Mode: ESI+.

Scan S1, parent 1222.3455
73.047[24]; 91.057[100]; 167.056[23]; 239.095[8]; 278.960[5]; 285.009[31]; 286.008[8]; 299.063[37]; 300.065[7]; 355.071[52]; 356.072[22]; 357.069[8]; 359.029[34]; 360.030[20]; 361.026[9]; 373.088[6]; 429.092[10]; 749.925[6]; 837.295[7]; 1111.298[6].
Reads as siloxane background ion. Confidence 0.95. RT = 3.2 min

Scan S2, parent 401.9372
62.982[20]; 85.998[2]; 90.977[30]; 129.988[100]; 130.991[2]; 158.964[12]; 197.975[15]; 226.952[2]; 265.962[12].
Reads as inorganic or metal-containing ion. Confidence 0.80. RT = 3.1 min

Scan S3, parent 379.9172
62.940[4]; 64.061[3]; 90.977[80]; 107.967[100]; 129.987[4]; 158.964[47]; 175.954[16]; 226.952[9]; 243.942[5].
Reads as inorganic or metal-containing ion. Confidence 0.80. RT = 3.0 min

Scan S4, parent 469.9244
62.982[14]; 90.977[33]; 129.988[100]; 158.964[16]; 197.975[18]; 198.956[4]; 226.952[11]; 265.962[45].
Reads as inorganic or metal-containing ion. Confidence 0.80. RT = 3.1 min

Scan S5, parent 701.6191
69.070[2]; 81.070[4]; 95.086[3]; 105.070[47] "C8H9+"; 108.095[2]; 117.070[35] "C9H9+"; 122.096[4]; 131.085[33] "C10H11+"; 143.085[5] "C11H11+"; 145.101[14] "C11H13+"; 159.117[4]; 173.133[2]; 187.149[4]; 195.116[2]; 201.163[4]; 226.953[3]; 245.895[2]; 255.208[3]; 355.299[15] "C25H39O+"; 367.299[4]; 384.326[100] "C26H42NO+"; 385.330[10]; 401.304[3]; 401.353[68] "C26H45N2O+"; 402.355[9]; 660.532[2]; 665.599[21] "C44H77N2O2+ loss of 2 H2O"; 666.597[3].
Tentative composition C44H81N2O4+. Class: Fatty Acyls. Confidence 0.67. RT = 3.0 min.
Candidates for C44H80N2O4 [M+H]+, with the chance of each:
  33% CCCCCCC(O)CCCCCCCCCCC(=O)NCc1cccc(CNC(=O)CCCCCCCCCCC(O)CCCCCC)c1
  67% something else

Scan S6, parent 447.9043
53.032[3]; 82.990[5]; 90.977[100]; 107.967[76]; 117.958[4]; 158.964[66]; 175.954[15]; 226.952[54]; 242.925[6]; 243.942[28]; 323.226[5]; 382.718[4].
Reads as inorganic or metal-containing ion. Confidence 0.80. RT = 3.0 min

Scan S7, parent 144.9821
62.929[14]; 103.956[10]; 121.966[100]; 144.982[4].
Reads as inorganic or metal-containing ion. Confidence 0.80. RT = 3.1 min

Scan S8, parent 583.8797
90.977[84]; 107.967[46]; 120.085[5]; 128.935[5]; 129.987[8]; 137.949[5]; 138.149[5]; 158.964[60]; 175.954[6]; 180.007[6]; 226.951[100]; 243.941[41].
Reads as inorganic or metal-containing ion. Confidence 0.80. RT = 3.1 min

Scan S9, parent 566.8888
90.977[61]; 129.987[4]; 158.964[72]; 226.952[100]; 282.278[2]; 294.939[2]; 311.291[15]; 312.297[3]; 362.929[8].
Reads as inorganic or metal-containing ion. Confidence 0.80. RT = 3.0 min

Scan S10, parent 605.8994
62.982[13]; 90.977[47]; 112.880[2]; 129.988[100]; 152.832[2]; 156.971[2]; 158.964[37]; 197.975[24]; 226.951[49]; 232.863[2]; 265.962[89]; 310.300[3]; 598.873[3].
Reads as inorganic or metal-containing ion. Confidence 0.80. RT = 3.2 min

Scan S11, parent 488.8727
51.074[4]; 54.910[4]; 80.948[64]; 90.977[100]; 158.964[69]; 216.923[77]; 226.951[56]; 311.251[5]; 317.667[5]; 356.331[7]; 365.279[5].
Reads as inorganic or metal-containing ion. Confidence 0.80. RT = 3.1 min

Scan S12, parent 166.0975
83.061[9] "C4H7N2+ loss of C4H5NO"; 84.960[8]; 124.087[100] "C6H10N3+ loss of C2H2O"; 125.071[10] "C6H9N2O+ loss of C2H3N"; 125.082[4]; 125.090[4]; 148.087[10] "C8H10N3+ loss of H2O"; 166.098[41] "C8H12N3O+ (precursor)".
Ion C8H12N3O+, likely [M+H]+ of C8H11N3O; structure open. Confidence 0.88. RT = 3.1 min.
Candidates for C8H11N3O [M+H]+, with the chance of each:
  9% N-(2,5-dimethylpyrimidin-4-yl)acetamide, CC(=O)Nc1nc(C)ncc1C (in silico)
  4% CC(=O)Nc1cnc(C)nc1C (in silico)
  4% CC(=O)Nc1nc(C)cnc1C (in silico)
  83% something else

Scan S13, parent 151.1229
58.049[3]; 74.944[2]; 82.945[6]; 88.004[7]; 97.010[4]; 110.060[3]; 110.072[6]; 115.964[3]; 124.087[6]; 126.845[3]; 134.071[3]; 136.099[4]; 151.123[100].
Tentative composition C9H15N2+. RT = 3.2 min

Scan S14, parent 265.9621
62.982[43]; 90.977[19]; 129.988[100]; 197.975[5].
Reads as inorganic or metal-containing ion. Confidence 0.80. RT = 3.2 min

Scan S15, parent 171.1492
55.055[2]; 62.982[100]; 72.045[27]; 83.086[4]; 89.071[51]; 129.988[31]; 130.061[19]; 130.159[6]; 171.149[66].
Ion C9H19N2O+, likely [M+H]+ of C9H18N2O; structure open. Some main peaks are unassigned, so the spectrum may be mixed. RT = 3.0 min

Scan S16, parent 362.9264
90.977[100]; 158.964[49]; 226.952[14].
Likely salt cluster ion: C5H5O10Na6+. Confidence 0.94. RT = 3.1 min

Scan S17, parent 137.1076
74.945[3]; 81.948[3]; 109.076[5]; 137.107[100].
Tentative composition C8H13N2+. RT = 3.0 min

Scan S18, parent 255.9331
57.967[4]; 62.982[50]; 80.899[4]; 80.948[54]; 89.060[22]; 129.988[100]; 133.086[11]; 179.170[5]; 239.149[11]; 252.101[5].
Reads as inorganic or metal-containing ion. Confidence 0.80. RT = 3.1 min

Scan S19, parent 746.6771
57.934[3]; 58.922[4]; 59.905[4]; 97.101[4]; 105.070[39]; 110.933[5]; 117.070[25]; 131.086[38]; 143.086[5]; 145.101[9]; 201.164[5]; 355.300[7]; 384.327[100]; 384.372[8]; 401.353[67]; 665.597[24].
Tentative formulas, best first: C44H93NO5P+ (score 0.31, explains 83%); C46H88N3O4+ (score 0.10, explains 87%). RT = 3.0 min

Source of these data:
Instrument: Q Exactive
Study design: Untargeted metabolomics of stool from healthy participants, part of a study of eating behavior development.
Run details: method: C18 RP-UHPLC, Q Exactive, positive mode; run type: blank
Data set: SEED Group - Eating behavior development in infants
Keywords: Metabolomics
